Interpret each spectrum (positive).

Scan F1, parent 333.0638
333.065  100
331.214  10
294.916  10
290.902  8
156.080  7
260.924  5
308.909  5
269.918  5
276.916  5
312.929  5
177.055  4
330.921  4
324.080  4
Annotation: The ion is C12H14N4NaO4S+. A better scan would help confirm this. Retention time: 3.8 min.

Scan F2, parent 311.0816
156.077  100 (C6H10N3O2+ from *Nc1cc(OC)nc(OC)n1)
108.045  40 (C6H6NO+)
156.012  39 (C6H6NO2S+ from *S(=O)(=O)c1ccc(N)cc1)
92.050  23 (C6H6N+ from *c1ccc(N)cc1)
311.082  17 (C12H15N4O4S+ (precursor))
245.104  12 (C12H13N4O2+ (H2O2S lost))
154.061  11 (C6H8N3O2+ from *Nc1cc(OC)nc(OC)n1)
155.069  8
173.059  8
218.023  7 (C6H8N3O4S+ from *S(=O)(=O)Nc1cc(OC)nc(OC)n1)
157.080  6
230.081  4
141.054  4
127.050  4
110.060  3
125.058  3
109.047  2
157.015  2
Annotation: Likely Sulfadimethoxine, COc1cc(NS(=O)(=O)c2ccc(N)cc2)nc(OC)n1 (C12H14N4O4S, [M+H]+). Confidence 0.79. Retention time: 3.8 min.
Chance of each structure for C12H14N4O4S [M+H]+: Sulfadimethoxine, COc1cc(NS(=O)(=O)c2ccc(N)cc2)nc(OC)n1: 0.79; sulphamoprine, COc1cc(OC)nc(NS(=O)(=O)c2ccc(N)cc2)n1: 0.09; Sulfadoxine, COc1ncnc(NS(=O)(=O)c2ccc(N)cc2)c1OC: 0.05; none of these: 0.07

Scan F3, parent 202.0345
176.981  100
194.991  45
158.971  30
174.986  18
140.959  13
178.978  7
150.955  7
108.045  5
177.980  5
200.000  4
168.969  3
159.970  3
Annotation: Reads as inorganic or metal-containing ion. Confidence 0.80. Retention time: 3.9 min.

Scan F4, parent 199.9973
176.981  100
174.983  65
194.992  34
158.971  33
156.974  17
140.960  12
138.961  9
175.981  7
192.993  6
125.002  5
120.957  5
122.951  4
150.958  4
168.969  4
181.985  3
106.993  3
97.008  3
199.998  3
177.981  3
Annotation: Reads as inorganic or metal-containing ion. Confidence 0.80. Retention time: 3.9 min.

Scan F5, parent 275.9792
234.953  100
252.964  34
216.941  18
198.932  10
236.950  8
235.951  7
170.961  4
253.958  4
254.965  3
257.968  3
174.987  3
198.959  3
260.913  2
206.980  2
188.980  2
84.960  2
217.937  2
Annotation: Reads as inorganic or metal-containing ion. Confidence 0.80. Retention time: 3.9 min.

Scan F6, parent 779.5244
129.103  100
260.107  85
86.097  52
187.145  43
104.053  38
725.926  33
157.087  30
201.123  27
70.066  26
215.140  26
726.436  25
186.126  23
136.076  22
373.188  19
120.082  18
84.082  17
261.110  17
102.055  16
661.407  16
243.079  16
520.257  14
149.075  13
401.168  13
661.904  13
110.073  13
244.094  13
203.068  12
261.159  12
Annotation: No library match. No formula scored well. Low-mass fragments fit 157.087 C8H13O3+, 136.076 C8H10NO+, 129.103 C6H13N2O+, 120.082 C8H10N+, 102.055 C4H8NO2+, 86.097 C5H12N+. Retention time: 3.9 min.

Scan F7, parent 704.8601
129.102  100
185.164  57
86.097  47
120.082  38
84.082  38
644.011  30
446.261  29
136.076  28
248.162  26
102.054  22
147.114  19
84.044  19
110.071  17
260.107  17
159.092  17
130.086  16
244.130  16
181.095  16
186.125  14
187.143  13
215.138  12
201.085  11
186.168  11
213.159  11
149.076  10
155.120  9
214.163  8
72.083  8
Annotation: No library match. No formula scored well. Low-mass fragments fit 159.092 C10H11N2+, 136.076 C8H10NO+, 120.082 C8H10N+, 110.071 C5H8N3+, 86.097 C5H12N+, 84.044 C4H6NO+. Retention time: 4.0 min.

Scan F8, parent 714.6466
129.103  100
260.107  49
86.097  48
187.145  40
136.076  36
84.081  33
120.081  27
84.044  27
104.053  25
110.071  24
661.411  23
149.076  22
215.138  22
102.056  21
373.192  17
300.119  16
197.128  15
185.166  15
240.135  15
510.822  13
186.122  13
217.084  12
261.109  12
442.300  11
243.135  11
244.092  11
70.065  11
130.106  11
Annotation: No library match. No formula scored well. Low-mass fragments fit 129.103 C6H13N2O+, 120.081 C8H10N+, 102.056 C4H8NO2+, 86.097 C5H12N+, 84.081 C5H10N+, 84.044 C4H6NO+. Retention time: 4.0 min.

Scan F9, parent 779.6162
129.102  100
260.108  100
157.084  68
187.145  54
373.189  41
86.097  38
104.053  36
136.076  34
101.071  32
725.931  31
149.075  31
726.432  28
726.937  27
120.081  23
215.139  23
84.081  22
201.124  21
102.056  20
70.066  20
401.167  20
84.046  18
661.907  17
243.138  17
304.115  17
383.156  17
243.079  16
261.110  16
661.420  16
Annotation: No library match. No formula scored well. Low-mass fragments fit 136.076 C8H10NO+, 129.102 C6H13N2O+, 120.081 C8H10N+, 101.071 C4H9N2O+, 86.097 C5H12N+, 84.081 C5H10N+. Retention time: 4.0 min.

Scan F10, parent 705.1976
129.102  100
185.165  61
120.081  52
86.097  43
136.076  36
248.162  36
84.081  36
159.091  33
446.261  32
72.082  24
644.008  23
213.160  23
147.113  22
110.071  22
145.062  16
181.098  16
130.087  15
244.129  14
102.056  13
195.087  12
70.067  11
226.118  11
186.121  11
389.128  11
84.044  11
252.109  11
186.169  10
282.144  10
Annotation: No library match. No formula scored well. Low-mass fragments fit 147.113 C6H15N2O2+, 130.087 C6H12NO2+, 129.102 C6H13N2O+, 120.081 C8H10N+, 110.071 C5H8N3+, 102.056 C4H8NO2+, 86.097 C5H12N+, 84.081 C5H10N+, 84.044 C4H6NO+. Retention time: 4.0 min.

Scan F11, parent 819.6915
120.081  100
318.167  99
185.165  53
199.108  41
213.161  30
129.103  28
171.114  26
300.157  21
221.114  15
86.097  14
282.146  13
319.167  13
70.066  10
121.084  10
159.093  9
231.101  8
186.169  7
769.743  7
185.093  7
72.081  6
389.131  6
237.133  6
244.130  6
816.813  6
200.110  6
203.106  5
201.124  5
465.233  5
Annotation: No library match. No formula scored well. Low-mass fragments fit 159.093 C10H11N2+, 129.103 C6H13N2O+, 120.081 C8H10N+, 86.097 C5H12N+, 72.081 C4H10N+. Retention time: 4.1 min.

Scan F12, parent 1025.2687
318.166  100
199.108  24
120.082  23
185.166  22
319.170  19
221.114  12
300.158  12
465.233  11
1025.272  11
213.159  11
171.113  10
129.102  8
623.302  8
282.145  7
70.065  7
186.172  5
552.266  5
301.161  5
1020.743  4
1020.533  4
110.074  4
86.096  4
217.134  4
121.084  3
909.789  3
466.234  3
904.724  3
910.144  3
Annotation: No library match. No formula scored well. Low-mass fragments fit 120.082 C8H10N+, 70.065 C4H8N+. Retention time: 4.1 min.

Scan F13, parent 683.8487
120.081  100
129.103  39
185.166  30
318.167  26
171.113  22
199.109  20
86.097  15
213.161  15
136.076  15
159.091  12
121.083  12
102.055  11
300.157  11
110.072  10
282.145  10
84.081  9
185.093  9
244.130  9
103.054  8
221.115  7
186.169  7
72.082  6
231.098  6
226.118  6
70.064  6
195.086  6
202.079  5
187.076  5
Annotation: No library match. No formula scored well. Low-mass fragments fit 171.113 C8H15N2O2+, 136.076 C8H10NO+, 129.103 C6H13N2O+, 120.081 C8H10N+, 103.054 C8H7+, 102.055 C4H8NO2+, 86.097 C5H12N+, 84.081 C5H10N+. Retention time: 4.1 min.

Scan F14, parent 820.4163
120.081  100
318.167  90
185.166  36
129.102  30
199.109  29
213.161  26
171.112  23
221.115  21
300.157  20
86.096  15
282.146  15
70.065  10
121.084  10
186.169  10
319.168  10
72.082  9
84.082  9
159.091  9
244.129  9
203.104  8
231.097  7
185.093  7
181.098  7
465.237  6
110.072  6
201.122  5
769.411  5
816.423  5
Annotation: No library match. No formula scored well. Low-mass fragments fit 129.102 C6H13N2O+, 120.081 C8H10N+, 110.072 C5H8N3+, 70.065 C4H8N+. Retention time: 4.1 min.

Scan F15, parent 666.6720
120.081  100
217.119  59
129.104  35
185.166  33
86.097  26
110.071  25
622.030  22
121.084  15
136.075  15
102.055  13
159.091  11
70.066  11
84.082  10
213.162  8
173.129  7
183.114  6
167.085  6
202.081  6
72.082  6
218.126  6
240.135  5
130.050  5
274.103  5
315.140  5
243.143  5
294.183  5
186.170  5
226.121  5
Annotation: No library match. No formula scored well. Low-mass fragments fit 130.050 C5H8NO3+, 120.081 C8H10N+, 110.071 C5H8N3+, 102.055 C4H8NO2+, 86.097 C5H12N+, 70.066 C4H8N+. Retention time: 4.1 min.

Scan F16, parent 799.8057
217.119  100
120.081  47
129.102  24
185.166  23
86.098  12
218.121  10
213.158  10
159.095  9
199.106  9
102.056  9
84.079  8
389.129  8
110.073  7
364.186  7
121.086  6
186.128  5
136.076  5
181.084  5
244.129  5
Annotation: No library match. No formula scored well. Low-mass fragments fit 136.076 C8H10NO+, 120.081 C8H10N+, 102.056 C4H8NO2+. Retention time: 4.1 min.

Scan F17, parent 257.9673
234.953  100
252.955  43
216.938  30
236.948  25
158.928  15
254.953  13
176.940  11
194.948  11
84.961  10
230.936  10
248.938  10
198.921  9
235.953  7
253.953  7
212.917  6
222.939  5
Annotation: Reads as inorganic or metal-containing ion. Confidence 0.80. Retention time: 4.2 min.

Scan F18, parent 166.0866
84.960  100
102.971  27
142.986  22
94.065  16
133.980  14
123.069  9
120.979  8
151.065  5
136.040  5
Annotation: The ion is C9H12NO2+. Much of the strong signal is not assigned to this ion. Retention time: 4.2 min.

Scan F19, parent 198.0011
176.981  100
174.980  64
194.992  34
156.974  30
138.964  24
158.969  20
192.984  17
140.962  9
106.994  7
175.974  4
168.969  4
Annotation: Reads as inorganic or metal-containing ion. Confidence 0.80. Retention time: 4.4 min.

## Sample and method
Organism or sample type: Mus musculus
MS platform: impact
Preparation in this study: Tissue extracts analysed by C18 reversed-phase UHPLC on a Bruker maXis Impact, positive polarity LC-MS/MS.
Method: C18 RP-UHPLC positive maXis Impact
Material: vagina
Keywords: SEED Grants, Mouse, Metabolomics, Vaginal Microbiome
